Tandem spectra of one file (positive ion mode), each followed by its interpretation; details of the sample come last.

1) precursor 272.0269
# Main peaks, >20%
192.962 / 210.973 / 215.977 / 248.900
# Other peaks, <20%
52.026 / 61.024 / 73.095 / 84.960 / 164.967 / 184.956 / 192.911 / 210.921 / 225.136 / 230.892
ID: Reads as inorganic or metal-containing ion. (p = 0.80). RT = 3.9 min

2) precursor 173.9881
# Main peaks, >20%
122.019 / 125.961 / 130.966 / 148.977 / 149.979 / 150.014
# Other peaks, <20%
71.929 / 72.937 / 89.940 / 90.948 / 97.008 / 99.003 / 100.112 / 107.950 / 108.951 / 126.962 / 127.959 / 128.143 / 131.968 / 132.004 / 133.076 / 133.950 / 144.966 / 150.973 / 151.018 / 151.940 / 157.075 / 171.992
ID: Reads as inorganic or metal-containing ion. (p = 0.80). RT = 7.1 min

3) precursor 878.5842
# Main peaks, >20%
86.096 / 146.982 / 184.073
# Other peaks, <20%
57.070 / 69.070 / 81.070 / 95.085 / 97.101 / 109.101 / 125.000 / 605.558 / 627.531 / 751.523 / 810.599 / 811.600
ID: Tentative composition C47H86NNaO10P+. This ion alone may not settle the call. (p = 0.71). RT = 9.8 min.
Peaks: 57.070 C4H9+; 86.096 C5H12N+; 95.085 C7H11+; 146.982 C2H5NaO4P+

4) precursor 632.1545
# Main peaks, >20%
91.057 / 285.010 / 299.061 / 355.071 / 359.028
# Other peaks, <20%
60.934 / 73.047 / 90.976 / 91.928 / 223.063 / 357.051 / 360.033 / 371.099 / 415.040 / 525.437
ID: Reads as siloxane background ion. (p = 0.95). RT = 8.6 min

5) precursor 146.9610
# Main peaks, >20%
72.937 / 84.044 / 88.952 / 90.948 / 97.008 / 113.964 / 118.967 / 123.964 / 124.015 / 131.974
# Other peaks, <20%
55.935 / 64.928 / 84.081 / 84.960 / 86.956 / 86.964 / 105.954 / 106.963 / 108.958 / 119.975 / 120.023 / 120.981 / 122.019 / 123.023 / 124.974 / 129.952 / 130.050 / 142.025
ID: Reads as inorganic or metal-containing ion. (p = 0.65). RT = 0.3 min

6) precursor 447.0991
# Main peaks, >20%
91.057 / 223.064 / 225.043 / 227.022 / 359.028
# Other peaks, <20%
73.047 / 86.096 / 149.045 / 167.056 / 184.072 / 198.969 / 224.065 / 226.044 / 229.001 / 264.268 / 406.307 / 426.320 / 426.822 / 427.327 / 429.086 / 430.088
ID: Reads as siloxane background ion. (p = 0.95). RT = 7.8 min

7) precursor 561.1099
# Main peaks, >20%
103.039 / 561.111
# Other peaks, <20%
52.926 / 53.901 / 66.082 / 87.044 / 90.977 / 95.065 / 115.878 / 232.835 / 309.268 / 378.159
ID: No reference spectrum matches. No confident formula. RT = 8.5 min

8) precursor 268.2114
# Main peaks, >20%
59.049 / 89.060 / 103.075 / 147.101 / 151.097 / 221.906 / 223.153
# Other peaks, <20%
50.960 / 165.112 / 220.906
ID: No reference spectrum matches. No confident formula. Mass differences fit C2H7N to 223.153. RT = 3.2 min

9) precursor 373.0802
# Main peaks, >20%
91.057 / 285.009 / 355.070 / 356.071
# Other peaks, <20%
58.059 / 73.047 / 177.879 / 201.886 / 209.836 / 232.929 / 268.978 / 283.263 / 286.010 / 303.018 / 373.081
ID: Reads as siloxane background ion. (p = 0.95). RT = 6.9 min

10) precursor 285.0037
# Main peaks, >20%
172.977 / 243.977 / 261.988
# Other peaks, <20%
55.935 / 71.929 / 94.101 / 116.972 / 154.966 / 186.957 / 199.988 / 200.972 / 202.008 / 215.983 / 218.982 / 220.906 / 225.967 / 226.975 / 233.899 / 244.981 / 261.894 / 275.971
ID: Reads as inorganic or metal-containing ion. (p = 0.80). RT = 0.5 min

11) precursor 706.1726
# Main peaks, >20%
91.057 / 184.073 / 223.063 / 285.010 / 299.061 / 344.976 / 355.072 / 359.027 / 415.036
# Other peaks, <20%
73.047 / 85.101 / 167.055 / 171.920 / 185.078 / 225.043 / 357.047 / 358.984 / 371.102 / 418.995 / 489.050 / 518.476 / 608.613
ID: Reads as siloxane background ion. (p = 0.95). RT = 9.3 min

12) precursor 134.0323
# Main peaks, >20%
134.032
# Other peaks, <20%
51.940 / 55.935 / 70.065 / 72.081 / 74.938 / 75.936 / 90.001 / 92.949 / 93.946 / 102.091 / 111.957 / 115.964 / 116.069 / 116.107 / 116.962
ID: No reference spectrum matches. No confident formula. RT = 0.3 min

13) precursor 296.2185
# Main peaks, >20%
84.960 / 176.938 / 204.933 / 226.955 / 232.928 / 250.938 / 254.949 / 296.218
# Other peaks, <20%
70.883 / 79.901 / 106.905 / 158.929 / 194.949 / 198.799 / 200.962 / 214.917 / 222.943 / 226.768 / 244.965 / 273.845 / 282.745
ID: Reads as inorganic or metal-containing ion. (p = 0.80). RT = 6.6 min

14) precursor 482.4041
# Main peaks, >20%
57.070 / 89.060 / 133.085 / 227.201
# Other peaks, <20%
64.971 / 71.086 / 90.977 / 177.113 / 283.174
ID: Likely formula C25H52O7 ([M+NH4]+, ion C25H56NO7+). (p = 0.85). RT = 8.5 min.
Candidates for C25H52O7 [M+NH4]+, with the chance of each: CCCCCCCCCCCCCOCCOCCOCCOCCOCCOCCO: 0.29; CCCCCCCCCCCC(C)OCCOCCOCCOCCOCCOCCO (in silico): 0.06; other: 0.65
Peaks: 57.070 C4H9+; 71.086 C5H11+; 227.201 C14H27O2+; 283.174 C12H27O7+

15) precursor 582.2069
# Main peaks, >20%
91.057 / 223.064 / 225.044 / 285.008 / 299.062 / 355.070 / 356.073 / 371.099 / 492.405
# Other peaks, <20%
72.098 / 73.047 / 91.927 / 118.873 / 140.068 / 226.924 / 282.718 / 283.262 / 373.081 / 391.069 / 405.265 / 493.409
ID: Reads as siloxane background ion. (p = 0.95). RT = 9.6 min

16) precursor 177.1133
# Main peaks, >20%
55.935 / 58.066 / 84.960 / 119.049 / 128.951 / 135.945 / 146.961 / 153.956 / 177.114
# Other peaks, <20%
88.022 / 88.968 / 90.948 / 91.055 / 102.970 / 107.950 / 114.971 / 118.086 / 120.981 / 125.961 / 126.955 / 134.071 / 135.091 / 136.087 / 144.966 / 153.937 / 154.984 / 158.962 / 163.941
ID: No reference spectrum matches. No confident formula. RT = 8.2 min

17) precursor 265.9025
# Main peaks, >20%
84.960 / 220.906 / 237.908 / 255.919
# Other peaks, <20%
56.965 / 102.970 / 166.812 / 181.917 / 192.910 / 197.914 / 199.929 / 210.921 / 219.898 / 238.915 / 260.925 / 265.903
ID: Reads as inorganic or metal-containing ion. (p = 0.80). RT = 0.6 min

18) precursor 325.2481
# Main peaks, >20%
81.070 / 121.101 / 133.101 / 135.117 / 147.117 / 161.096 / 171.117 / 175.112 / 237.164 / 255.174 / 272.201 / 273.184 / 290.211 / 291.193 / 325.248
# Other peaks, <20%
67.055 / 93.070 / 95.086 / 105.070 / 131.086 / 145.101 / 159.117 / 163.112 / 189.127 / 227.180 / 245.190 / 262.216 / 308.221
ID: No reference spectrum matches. Ranked ion formulas (unconfirmed): C18H33N2O3+ 0.72. The first would be C18H32N2O3 as [M+H]+. Under C18H33N2O3+: fragment formulas: 308.221 C18H30NO3+, 290.211 C18H28NO2+, 272.201 C18H26NO+, 262.216 C17H28NO+, 245.190 C17H25O+, 227.180 C17H23+, 175.112 C12H15O+, 171.117 C13H15+, 163.112 C11H15O+, 161.096 C11H13O+, 159.117 C12H15+, 147.117 C11H15+, 145.101 C11H13+, 135.117 C10H15+, 133.101 C10H13+, 131.086 C10H11+, 121.101 C9H13+, 105.070 C8H9+, 95.086 C7H11+, 93.070 C7H9+, 81.070 C6H9+, 67.055 C5H7+. Mass differences fit NH3 to 308.221, H2O + NH3 to 290.211. RT = 5.4 min

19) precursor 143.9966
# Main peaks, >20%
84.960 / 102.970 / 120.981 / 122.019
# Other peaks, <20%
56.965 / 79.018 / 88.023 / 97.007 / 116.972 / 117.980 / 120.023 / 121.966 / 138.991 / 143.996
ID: Reads as inorganic or metal-containing ion. (p = 0.80). RT = 0.7 min

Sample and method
Instrument: Q Exactive
Preparation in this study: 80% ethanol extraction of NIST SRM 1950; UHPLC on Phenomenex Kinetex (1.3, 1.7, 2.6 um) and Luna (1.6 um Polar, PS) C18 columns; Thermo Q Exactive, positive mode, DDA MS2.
Sample: run type: pooled QC; method: Luna 1.6 um C18 PS
Dataset: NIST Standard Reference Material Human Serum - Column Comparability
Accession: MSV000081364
